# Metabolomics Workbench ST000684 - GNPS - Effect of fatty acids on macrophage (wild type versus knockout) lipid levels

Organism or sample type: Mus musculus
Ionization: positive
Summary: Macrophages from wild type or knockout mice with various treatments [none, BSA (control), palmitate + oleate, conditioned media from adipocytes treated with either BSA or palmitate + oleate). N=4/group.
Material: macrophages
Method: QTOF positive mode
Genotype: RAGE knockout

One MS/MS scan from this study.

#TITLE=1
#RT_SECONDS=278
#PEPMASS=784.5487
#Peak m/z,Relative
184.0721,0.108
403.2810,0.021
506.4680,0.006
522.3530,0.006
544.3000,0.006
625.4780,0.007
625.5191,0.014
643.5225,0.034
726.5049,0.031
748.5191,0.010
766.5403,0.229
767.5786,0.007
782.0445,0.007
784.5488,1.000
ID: Best ion formula, uncertain: C43H79NO9P+. A better scan would help confirm this.
Peaks: 784.5488 precursor | 766.5403 C43H77NO8P+ (loss of H2O) | 726.5049 C40H73NO8P+ (loss of C3H6O) | 643.5225 C41H72O3P+ (loss of C2H7NO6) | 184.0721 C5H15NO4P+
